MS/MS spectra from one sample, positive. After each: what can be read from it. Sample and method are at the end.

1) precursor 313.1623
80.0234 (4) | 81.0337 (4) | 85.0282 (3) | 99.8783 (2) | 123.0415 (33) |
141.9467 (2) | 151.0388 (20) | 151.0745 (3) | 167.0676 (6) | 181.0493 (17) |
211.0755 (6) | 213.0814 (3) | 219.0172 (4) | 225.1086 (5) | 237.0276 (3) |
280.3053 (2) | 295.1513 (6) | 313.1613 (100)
Likely formula C14H26O6 ([M+Na]+, ion C14H26NaO6+). Observed at 2.4 min.
Assigned peaks: 313.1613 C14H26NaO6+ (precursor); 295.1513 C14H24NaO5+ loss of H2O; 167.0676 C7H12NaO3+ loss of C7H14O3; 151.0745 C9H11O2+ loss of C5H15NaO4; 151.0388 C8H7O3+ loss of C6H19NaO3; 123.0415 C5H8NaO2+ loss of C9H18O4; 85.0282 C4H5O2+; 81.0337 C5H5O+

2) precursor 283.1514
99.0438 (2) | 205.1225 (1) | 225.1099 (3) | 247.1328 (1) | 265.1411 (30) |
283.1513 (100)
Likely formula C13H24O5 ([M+Na]+, ion C13H24NaO5+). Observed at 2.3 min.
Assigned peaks: 283.1513 C13H24NaO5+ (precursor); 265.1411 C13H22NaO4+ loss of H2O; 225.1099 C10H18NaO4+ loss of C3H6O; 99.0438 C5H7O2+ loss of C8H17NaO3

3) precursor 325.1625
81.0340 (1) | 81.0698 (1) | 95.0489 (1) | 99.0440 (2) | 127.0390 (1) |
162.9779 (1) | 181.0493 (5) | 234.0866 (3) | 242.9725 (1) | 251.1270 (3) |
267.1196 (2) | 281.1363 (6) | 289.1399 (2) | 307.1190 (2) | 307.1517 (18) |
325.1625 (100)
Likely formula C15H26O6 ([M+Na]+, ion C15H26NaO6+). Observed at 2.4 min.
Assigned peaks: 325.1625 C15H26NaO6+ (precursor); 307.1517 C15H24NaO5+ loss of H2O; 281.1363 C13H22NaO5+ loss of C2H4O; 267.1196 C12H20NaO5+ loss of C3H6O; 251.1270 C14H19O4+ loss of CH7NaO2; 127.0390 C6H7O3+ loss of C9H19NaO3; 99.0440 C5H7O2+; 95.0489 C6H7O+; 81.0698 C6H9+; 81.0340 C5H5O+

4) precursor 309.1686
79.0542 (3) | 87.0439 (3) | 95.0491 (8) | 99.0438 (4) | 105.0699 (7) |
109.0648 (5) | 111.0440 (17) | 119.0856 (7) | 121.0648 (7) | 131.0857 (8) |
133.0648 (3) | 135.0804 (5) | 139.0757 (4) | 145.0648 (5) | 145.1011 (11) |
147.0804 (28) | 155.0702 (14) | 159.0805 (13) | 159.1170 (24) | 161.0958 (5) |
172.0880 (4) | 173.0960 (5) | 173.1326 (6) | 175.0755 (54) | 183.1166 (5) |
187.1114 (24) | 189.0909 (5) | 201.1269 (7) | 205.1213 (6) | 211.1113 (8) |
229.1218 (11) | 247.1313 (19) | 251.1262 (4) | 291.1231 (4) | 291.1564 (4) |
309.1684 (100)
Likely formula C17H24O5 ([M+H]+, ion C17H25O5+). Observed at 2.6 min.
Assigned peaks: 309.1684 C17H25O5+ (precursor); 229.1218 C15H17O2+ loss of C2H8O3; 211.1113 C15H15O+ loss of C2H10O4; 205.1213 C13H17O2+ loss of C4H8O3; 201.1269 C14H17O+ loss of C3H8O4; 189.0909 C12H13O2+ loss of C5H12O3; 187.1114 C13H15O+ loss of C4H10O4; 183.1166 C14H15+ loss of C3H10O5; 175.0755 C11H11O2+ loss of C6H14O3; 173.1326 C13H17+ loss of C4H8O5; 173.0960 C12H13O+ loss of C5H12O4; 161.0958 C11H13O+ loss of C6H12O4; 159.1170 C12H15+ loss of C5H10O5; 159.0805 C11H11O+ loss of C6H14O4; 155.0702 C8H11O3+ loss of C9H14O2; 147.0804 C10H11O+ loss of C7H14O4; 145.1011 C11H13+ loss of C6H12O5; 145.0648 C10H9O+ loss of C7H16O4; 139.0757 C8H11O2+ loss of C9H14O3; 135.0804 C9H11O+ loss of C8H14O4; 133.0648 C9H9O+ loss of C8H16O4; 131.0857 C10H11+ loss of C7H14O5; 121.0648 C8H9O+ loss of C9H16O4; 119.0856 C9H11+ loss of C8H14O5; 111.0440 C6H7O2+ loss of C11H18O3; 109.0648 C7H9O+; 105.0699 C8H9+; 99.0438 C5H7O2+; 95.0491 C6H7O+; 87.0439 C4H7O2+; 79.0542 C6H7+

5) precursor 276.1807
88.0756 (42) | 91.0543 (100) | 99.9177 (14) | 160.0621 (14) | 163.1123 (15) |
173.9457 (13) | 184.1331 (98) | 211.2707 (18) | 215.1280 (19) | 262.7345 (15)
Best ion formula, uncertain: C13H26NO5+. A better scan would help confirm this. Observed at 2.5 min.
Assigned peaks: 215.1280 C11H19O4+ loss of C2H7NO; 184.1331 C10H18NO2+ loss of C3H8O3; 163.1123 C11H15O+ loss of C2H11NO4; 91.0543 C7H7+ loss of C6H19NO5; 88.0756 C4H10NO+ loss of C9H16O4

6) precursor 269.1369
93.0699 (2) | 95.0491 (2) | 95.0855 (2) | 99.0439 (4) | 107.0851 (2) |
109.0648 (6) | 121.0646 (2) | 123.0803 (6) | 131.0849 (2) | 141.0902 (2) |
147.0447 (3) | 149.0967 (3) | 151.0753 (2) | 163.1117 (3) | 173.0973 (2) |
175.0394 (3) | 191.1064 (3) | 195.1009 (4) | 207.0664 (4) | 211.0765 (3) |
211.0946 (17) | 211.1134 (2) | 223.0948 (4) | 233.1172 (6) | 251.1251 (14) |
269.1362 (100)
Best ion formula, uncertain: C12H22NaO5+. Observed at 2.5 min.
Assigned peaks: 269.1362 C12H22NaO5+ (precursor); 251.1251 C12H20NaO4+ loss of H2O; 223.0948 C10H16NaO4+ loss of C2H6O; 211.0946 C9H16NaO4+ loss of C3H6O; 195.1009 C11H15O3+ loss of CH7NaO2; 191.1064 C12H15O2+ loss of H7NaO3; 163.1117 C11H15O+ loss of CH7NaO4; 151.0753 C9H11O2+ loss of C3H11NaO3; 149.0967 C10H13O+ loss of C2H9NaO4; 141.0902 C8H13O2+ loss of C4H9NaO3; 131.0849 C10H11+ loss of C2H11NaO5; 123.0803 C8H11O+ loss of C4H11NaO4; 121.0646 C8H9O+ loss of C4H13NaO4; 109.0648 C7H9O+ loss of C5H13NaO4; 107.0851 C8H11+ loss of C4H11NaO5; 99.0439 C5H7O2+ loss of C7H15NaO3; 95.0855 C7H11+ loss of C5H11NaO5; 95.0491 C6H7O+ loss of C6H15NaO4; 93.0699 C7H9+ loss of C5H13NaO5

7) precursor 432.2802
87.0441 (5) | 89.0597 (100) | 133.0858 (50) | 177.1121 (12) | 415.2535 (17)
Likely Nonaethylene glycol, OCCOCCOCCOCCOCCOCCOCCOCCOCCO (C18H38O10, [M+NH4]+). Likely class: Organooxygen compounds. Observed at 2.5 min.
Possible structures for C18H38O10 [M+NH4]+ (probability): Nonaethylene glycol, OCCOCCOCCOCCOCCOCCOCCOCCOCCO: 88%; not listed: 12%
Assigned peaks: 415.2535 C18H39O10+ loss of NH3; 177.1121 C8H17O4+ from *CCOCCOCCOCCO; 133.0858 C6H13O3+ from *CCOCCOCCO; 89.0597 C4H9O2+ from *CCOCCO; 87.0441 C4H7O2+

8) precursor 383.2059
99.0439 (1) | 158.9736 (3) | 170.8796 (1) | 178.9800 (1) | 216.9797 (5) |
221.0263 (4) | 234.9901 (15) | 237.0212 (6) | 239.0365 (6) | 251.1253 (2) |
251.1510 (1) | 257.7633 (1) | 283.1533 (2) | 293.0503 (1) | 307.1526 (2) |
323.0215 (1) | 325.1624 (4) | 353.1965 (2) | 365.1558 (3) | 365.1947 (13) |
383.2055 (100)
Likely formula C18H32O7 ([M+Na]+, ion C18H32NaO7+). Observed at 2.5 min.

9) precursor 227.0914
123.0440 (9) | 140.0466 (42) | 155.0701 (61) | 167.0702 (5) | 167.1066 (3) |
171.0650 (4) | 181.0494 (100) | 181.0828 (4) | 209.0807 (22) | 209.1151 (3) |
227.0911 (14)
[M+H]+ of C11H14O5; a weak lead is COc1cc(C(=O)CCO)cc(OC)c1O or something close to it. Likely class: Organooxygen compounds. Observed at 2.3 min.
Possible structures for C11H14O5 [M+H]+ (probability): COc1cc(C(=O)CCO)cc(OC)c1O: 40%; not listed: 60%
Assigned peaks: 227.0911 C11H15O5+ (precursor); 209.0807 C11H13O4+ loss of H2O; 181.0494 C9H9O4+ loss of C2H6O; 167.0702 C9H11O3+ loss of C2H4O2; 155.0701 C8H11O3+ loss of C3H4O2; 140.0466 C7H8O3+•; 123.0440 C7H7O2+ loss of C4H8O3

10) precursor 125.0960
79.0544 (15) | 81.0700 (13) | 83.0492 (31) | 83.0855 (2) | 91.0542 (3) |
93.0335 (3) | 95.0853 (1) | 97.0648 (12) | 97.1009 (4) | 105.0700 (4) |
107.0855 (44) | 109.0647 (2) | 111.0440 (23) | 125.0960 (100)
Likely formula C8H12O ([M+H]+, ion C8H13O+). Likely class: Organooxygen compounds. Observed at 2.3 min.
Possible structures for C8H12O [M+H]+ (probability): 2,4-dimethylcyclohex-2-en-1-one, CC1=CC(C)CCC1=O: 6%; 3,4-dimethylcyclohex-2-en-1-one, CC1=CC(=O)CCC1C: 6%; 1-(5-methylcyclopenten-1-yl)ethanone, CC(=O)C1=CCCC1C: 3%; 2,3-Dimethyl-2-cyclohexen-1-one, CC1=C(C)C(=O)CCC1: 3%; not listed: 82%
Assigned peaks: 125.0960 C8H13O+ (precursor); 109.0647 C7H9O+ loss of CH4; 107.0855 C8H11+ loss of H2O; 97.1009 C7H13+ loss of CO; 97.0648 C6H9O+ loss of C2H4; 91.0542 C7H7+ loss of CH6O; 83.0492 C5H7O+ loss of C3H6; 81.0700 C6H9+ loss of C2H4O; 79.0544 C6H7+ loss of C2H6O

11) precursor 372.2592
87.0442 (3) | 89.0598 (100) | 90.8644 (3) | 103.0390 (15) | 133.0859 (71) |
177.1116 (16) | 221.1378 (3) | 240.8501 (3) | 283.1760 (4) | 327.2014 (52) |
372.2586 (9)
Likely formula C16H34O8 ([M+NH4]+, ion C16H38NO8+). Likely class: Organooxygen compounds. Observed at 2.2 min.
Possible structures for C16H34O8 [M+NH4]+ (probability): CCOCCOCCOCCOCCOCCOCCOCCO: 30%; CCC(O)COCCOCCOCCOCCOCCOCCO: 5%; not listed: 65%
Assigned peaks: 372.2586 C16H38NO8+ (precursor); 327.2014 C14H31O8+ loss of C2H7N; 283.1760 C12H27O7+ loss of C4H11NO; 177.1116 C8H17O4+ loss of C8H21NO4; 133.0859 C6H13O3+; 103.0390 C4H7O3+; 89.0598 C4H9O2+

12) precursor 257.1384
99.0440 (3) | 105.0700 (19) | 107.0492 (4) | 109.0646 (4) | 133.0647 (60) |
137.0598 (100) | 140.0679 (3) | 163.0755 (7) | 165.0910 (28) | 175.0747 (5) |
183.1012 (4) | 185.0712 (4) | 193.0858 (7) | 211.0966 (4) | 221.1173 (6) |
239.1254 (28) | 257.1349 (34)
Tentatively 2-[4-(3-Hydroxypropyl)-2-methoxyphenoxy]-1,3-propanediol, COc1cc(CCCO)ccc1OC(CO)CO (C13H20O5, [M+H]+). Likely class: Phenol ethers. Observed at 2.2 min.
Possible structures for C13H20O5 [M+H]+ (probability): 2-[4-(3-Hydroxypropyl)-2-methoxyphenoxy]-1,3-propanediol, COc1cc(CCCO)ccc1OC(CO)CO: 65%; not listed: 35%
Assigned peaks: 221.1173 C13H17O3+ loss of 2 H2O; 193.0858 C11H13O3+ loss of C2H8O2; 175.0747 C11H11O2+ loss of C2H10O3; 165.0910 C10H13O2+ loss of C3H8O3; 163.0755 C10H11O2+ loss of C3H10O3; 137.0598 C8H9O2+ loss of C5H12O3; 133.0647 C9H9O+ loss of C4H12O4; 105.0700 C8H9+ loss of C5H12O5

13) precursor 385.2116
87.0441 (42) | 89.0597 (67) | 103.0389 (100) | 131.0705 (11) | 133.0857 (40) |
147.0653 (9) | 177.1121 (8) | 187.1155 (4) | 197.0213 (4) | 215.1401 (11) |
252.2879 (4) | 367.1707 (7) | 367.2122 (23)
By mass alone: 147.0653 C6H11O4+, 133.0857 C6H13O3+, 131.0705 C6H11O3+, 103.0389 C4H7O3+, 89.0597 C4H9O2+, 87.0441 C4H7O2+. Often a marker: 133.0857 (polyethylene glycol unit), 89.0597 (polyethylene glycol unit); isomers are possible. Ranked ion formulas (unconfirmed): C18H35NaO5P+ (score 0.17, explains 80%). Observed at 2.5 min.

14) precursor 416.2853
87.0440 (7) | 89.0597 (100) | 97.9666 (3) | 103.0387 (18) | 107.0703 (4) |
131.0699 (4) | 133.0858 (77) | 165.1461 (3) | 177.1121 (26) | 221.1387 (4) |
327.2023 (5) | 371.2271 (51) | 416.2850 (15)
Likely formula C18H38O9 ([M+NH4]+, ion C18H42NO9+). Likely class: Organooxygen compounds. Observed at 2.4 min.
Possible structures for C18H38O9 [M+NH4]+ (probability): 3,6,9,12,15,18,21,24-octaoxahexacosan-1-ol, CCOCCOCCOCCOCCOCCOCCOCCOCCO: 41%; not listed: 59%
Assigned peaks: 416.2850 C18H42NO9+ (precursor); 371.2271 C16H35O9+ loss of C2H7N; 327.2023 C14H31O8+ loss of C4H11NO; 177.1121 C8H17O4+; 133.0858 C6H13O3+; 103.0387 C4H7O3+; 89.0597 C4H9O2+; 87.0440 C4H7O2+

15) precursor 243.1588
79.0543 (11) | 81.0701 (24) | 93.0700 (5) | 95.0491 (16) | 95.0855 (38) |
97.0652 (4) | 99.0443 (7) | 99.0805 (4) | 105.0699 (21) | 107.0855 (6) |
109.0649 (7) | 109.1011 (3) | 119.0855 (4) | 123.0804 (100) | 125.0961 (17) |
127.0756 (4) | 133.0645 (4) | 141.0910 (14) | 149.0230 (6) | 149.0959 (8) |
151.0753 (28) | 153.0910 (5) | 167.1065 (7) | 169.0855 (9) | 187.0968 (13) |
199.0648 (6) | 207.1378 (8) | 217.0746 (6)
Likely formula C13H22O4 ([M+H]+, ion C13H23O4+). Observed at 2.4 min.
Assigned peaks: 207.1378 C13H19O2+ loss of 2 H2O; 187.0968 C9H15O4+ loss of C4H8; 169.0855 C9H13O3+ loss of C4H10O; 167.1065 C10H15O2+ loss of C3H8O2; 153.0910 C9H13O2+ loss of C4H10O2; 149.0959 C10H13O+ loss of C3H10O3; 141.0910 C8H13O2+ loss of C5H10O2; 133.0645 C9H9O+ loss of C4H14O3; 127.0756 C7H11O2+ loss of C6H12O2; 125.0961 C8H13O+ loss of C5H10O3; 123.0804 C8H11O+ loss of C5H12O3; 109.0649 C7H9O+ loss of C6H14O3; 107.0855 C8H11+ loss of C5H12O4; 105.0699 C8H9+ loss of C5H14O4; 99.0805 C6H11O+ loss of C7H12O3; 99.0443 C5H7O2+ loss of C8H16O2; 95.0855 C7H11+ loss of C6H12O4; 95.0491 C6H7O+ loss of C7H16O3; 93.0700 C7H9+ loss of C6H14O4; 81.0701 C6H9+ loss of C7H14O4; 79.0543 C6H7+ loss of C7H16O4

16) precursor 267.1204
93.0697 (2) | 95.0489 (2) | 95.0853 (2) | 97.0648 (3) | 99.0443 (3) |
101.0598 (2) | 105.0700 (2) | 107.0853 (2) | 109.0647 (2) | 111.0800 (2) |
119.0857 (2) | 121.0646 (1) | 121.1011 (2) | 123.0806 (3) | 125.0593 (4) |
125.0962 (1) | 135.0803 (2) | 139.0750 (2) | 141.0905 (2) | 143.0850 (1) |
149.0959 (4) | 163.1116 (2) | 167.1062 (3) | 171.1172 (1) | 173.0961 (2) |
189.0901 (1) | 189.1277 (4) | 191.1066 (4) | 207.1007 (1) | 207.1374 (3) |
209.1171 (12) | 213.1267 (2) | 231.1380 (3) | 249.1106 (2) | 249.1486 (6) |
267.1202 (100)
Likely formula C12H20O5 ([M+Na]+, ion C12H20NaO5+). Observed at 2.3 min.
Assigned peaks: 267.1202 C12H20NaO5+ (precursor); 249.1106 C12H18NaO4+ loss of H2O; 209.1171 C12H17O3+ loss of H3NaO2; 207.1007 C12H15O3+ loss of H5NaO2; 191.1066 C12H15O2+ loss of H5NaO3; 189.0901 C12H13O2+ loss of H7NaO3; 173.0961 C12H13O+ loss of H7NaO4; 167.1062 C10H15O2+ loss of C2H5NaO3; 163.1116 C11H15O+ loss of CH5NaO4; 149.0959 C10H13O+ loss of C2H7NaO4; 143.0850 C11H11+ loss of CH9NaO5; 141.0905 C8H13O2+ loss of C4H7NaO3; 139.0750 C8H11O2+ loss of C4H9NaO3; 135.0803 C9H11O+ loss of C3H9NaO4; 125.0962 C8H13O+ loss of C4H7NaO4; 125.0593 C7H9O2+ loss of C5H11NaO3; 123.0806 C8H11O+ loss of C4H9NaO4; 121.1011 C9H13+ loss of C3H7NaO5; 121.0646 C8H9O+ loss of C4H11NaO4; 119.0857 C9H11+ loss of C3H9NaO5; 111.0800 C7H11O+ loss of C5H9NaO4; 109.0647 C7H9O+ loss of C5H11NaO4; 107.0853 C8H11+ loss of C4H9NaO5; 105.0700 C8H9+ loss of C4H11NaO5; 101.0598 C5H9O2+ loss of C7H11NaO3; 99.0443 C5H7O2+ loss of C7H13NaO3; 97.0648 C6H9O+ loss of C6H11NaO4; 95.0853 C7H11+ loss of C5H9NaO5; 95.0489 C6H7O+ loss of C6H13NaO4; 93.0697 C7H9+ loss of C5H11NaO5

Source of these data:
Organism listed for the study: Homo sapiens
Acquired on: Q Exactive
Material: surface swab
Extract: ethanol
Setting: house
Dataset: Homechem LCMS data
Tags: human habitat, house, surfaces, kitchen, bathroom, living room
